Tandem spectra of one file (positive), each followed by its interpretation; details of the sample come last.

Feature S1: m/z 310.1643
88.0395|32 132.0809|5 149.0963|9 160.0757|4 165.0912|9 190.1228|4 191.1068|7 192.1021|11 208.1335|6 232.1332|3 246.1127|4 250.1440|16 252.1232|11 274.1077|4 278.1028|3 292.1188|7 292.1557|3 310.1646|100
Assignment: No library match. No confident formula. Small ions: 149.0963 C10H13O+, 132.0809 C9H10N+, 88.0395 C3H6NO2+. RT 3.3 min.

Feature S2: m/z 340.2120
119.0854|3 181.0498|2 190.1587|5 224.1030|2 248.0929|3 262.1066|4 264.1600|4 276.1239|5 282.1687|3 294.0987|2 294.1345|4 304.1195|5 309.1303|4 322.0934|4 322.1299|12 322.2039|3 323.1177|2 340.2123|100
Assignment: Likely calcium adduct ion: CaC12H34N3O5+. (p = 0.53). RT 3.3 min.

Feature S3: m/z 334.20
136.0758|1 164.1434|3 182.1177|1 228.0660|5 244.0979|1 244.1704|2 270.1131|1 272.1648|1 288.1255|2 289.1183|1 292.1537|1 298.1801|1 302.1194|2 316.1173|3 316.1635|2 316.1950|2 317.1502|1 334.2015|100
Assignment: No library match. No confident formula. Small ions: 164.1434 C11H18N+, 136.0758 C8H10NO+. Often a marker: 136.0758 (tyrosine immonium); isomers are possible. RT 3.3 min.

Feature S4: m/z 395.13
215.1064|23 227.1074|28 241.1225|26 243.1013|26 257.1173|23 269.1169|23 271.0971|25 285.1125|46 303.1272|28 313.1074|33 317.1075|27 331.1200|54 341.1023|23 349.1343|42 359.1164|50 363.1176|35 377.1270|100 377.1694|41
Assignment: Likely calcium adduct ion: CaC17H27N2O4S+. (p = 0.67). RT 3.3 min.

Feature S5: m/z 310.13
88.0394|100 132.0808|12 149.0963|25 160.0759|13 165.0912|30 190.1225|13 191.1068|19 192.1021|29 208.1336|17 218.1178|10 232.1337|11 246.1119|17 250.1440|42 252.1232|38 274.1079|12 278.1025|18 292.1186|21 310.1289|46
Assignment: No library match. No confident formula. Small ions: 149.0963 C10H13O+, 132.0808 C9H10N+, 88.0394 C3H6NO2+. RT 3.3 min.

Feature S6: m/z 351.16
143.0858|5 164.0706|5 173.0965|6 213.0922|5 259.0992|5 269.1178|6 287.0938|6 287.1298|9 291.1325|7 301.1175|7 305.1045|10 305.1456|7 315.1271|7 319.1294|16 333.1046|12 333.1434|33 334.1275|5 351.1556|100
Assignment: Likely calcium adduct ion: CaC16H27N2O4+. (p = 0.59). RT 3.3 min.

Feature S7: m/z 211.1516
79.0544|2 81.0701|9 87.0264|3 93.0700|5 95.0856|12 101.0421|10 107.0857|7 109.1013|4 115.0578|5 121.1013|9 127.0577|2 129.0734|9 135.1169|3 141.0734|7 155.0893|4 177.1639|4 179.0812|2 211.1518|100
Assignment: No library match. No confident formula. Small ions: 135.1169 C10H15+, 121.1013 C9H13+, 109.1013 C8H13+, 107.0857 C8H11+, 95.0856 C7H11+, 93.0700 C7H9+, 81.0701 C6H9+, 79.0544 C6H7+. RT 3.3 min.

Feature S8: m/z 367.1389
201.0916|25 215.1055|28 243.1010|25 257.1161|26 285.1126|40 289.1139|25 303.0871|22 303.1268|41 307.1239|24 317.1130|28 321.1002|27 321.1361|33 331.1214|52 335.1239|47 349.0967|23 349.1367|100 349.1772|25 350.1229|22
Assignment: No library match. No confident formula. RT 3.3 min.

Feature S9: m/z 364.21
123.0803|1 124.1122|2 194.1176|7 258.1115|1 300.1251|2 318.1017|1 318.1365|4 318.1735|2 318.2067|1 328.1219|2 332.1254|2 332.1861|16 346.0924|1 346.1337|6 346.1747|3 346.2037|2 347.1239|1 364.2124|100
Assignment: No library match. No confident formula. Small ions: 124.1122 C8H14N+. RT 3.3 min.

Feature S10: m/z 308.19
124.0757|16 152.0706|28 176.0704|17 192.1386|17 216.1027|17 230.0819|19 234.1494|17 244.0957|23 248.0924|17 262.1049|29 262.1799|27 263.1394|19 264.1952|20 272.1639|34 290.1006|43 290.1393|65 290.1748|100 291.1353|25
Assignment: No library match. No confident formula. RT 3.4 min.

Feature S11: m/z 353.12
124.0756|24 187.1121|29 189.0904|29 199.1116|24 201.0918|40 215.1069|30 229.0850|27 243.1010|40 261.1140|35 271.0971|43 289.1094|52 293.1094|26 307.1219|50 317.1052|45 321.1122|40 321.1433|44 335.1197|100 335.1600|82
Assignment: Likely calcium adduct ion: CaC15H25N2O3S+. (p = 0.66). RT 3.4 min.

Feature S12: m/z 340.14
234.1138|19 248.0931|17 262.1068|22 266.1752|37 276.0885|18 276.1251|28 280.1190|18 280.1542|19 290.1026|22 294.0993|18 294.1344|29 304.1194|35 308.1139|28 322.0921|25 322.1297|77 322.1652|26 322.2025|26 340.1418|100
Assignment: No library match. No confident formula. RT 3.4 min.

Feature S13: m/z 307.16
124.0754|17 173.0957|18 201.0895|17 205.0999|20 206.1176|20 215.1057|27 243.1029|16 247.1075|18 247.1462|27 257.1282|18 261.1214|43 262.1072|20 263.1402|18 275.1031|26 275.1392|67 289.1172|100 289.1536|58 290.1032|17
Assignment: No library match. No confident formula. RT 3.4 min.

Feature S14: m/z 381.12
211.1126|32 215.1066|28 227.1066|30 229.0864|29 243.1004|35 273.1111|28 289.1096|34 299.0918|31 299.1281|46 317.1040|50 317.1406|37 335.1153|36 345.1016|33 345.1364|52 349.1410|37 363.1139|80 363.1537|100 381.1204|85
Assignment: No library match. No confident formula. RT 3.4 min.

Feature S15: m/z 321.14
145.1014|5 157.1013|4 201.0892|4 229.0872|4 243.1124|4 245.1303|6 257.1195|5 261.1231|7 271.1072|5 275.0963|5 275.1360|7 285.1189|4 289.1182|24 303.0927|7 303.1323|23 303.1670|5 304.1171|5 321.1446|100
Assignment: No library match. No confident formula. RT 3.4 min.

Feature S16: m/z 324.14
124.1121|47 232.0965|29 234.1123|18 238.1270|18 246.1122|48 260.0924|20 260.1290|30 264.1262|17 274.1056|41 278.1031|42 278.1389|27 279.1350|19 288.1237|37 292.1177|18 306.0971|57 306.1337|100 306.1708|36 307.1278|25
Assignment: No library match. No confident formula. Small ions: 124.1121 C8H14N+. RT 3.4 min.

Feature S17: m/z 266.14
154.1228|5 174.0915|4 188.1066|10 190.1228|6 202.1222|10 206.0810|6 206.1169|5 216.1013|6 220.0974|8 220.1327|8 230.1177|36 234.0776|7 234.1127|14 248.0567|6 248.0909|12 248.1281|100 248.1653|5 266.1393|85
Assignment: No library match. No confident formula. RT 3.4 min.

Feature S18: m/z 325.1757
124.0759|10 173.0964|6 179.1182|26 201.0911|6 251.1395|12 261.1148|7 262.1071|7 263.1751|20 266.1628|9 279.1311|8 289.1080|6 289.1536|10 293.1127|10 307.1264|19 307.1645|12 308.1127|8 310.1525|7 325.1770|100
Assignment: Likely calcium adduct ion: CaC10H29N4O5+. (p = 0.59). RT 3.5 min.

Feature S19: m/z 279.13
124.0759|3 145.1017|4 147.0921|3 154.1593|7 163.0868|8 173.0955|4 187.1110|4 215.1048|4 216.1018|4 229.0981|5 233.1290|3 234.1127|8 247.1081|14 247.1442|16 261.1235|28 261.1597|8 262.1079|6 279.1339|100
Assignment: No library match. No confident formula. Small ions: 154.1593 C10H20N+, 124.0759 C7H10NO+. RT 3.5 min.

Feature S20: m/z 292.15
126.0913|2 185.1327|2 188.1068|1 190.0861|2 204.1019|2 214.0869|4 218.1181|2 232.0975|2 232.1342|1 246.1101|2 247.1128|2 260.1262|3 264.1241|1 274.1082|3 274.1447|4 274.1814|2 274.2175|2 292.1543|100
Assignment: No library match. No confident formula. RT 3.5 min.

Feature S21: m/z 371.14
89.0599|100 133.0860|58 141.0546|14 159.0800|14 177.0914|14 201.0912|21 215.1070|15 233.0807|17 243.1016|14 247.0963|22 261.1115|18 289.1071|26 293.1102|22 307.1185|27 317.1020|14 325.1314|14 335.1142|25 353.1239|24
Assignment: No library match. No confident formula. Small ions: 133.0860 C6H13O3+, 89.0599 C4H9O2+. Often a marker: 133.0860 (polyethylene glycol unit), 89.0599 (polyethylene glycol unit); isomers are possible. RT 3.5 min.

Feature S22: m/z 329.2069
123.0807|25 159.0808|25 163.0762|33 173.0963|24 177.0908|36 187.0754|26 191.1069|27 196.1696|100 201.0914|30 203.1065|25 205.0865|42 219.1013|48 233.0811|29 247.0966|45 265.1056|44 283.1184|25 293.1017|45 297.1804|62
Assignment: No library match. No confident formula. Small ions: 123.0807 C8H11O+. RT 3.5 min.

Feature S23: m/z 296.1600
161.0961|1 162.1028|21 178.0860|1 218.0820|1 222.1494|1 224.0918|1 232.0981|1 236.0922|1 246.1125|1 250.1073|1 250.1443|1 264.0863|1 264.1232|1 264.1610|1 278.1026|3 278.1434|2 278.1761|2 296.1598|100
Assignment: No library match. No confident formula. Small ions: 162.1028 C9H12N3+. RT 3.5 min.

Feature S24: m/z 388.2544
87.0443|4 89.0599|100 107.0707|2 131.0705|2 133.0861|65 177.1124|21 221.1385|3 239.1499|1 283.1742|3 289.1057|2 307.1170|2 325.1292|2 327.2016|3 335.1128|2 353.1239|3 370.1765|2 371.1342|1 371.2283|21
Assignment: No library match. No confident formula. Small ions: 133.0861 C6H13O3+, 89.0599 C4H9O2+. Often a marker: 133.0861 (polyethylene glycol unit), 89.0599 (polyethylene glycol unit); isomers are possible. RT 3.5 min.

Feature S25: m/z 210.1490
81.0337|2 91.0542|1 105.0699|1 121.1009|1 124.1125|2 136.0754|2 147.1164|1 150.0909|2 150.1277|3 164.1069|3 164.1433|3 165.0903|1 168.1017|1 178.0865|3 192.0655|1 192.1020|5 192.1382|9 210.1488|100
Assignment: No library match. No confident formula. Small ions: 164.1433 C11H18N+, 150.1277 C10H16N+, 147.1164 C11H15+, 124.1125 C8H14N+, 121.1009 C9H13+, 105.0699 C8H9+, 91.0542 C7H7+, 81.0337 C5H5O+. RT 3.5 min.

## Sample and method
Source given for the study: environmental samples
MS platform: Q Exactive
Run details: method: C18 reverse phase, positive ESI, Q Exactive; latitude and longitude as deposited: 34.85 N, 121.48 W; material: seawater dissolved organic matter; extract: PPL solid-phase extraction, methanol elution
Title: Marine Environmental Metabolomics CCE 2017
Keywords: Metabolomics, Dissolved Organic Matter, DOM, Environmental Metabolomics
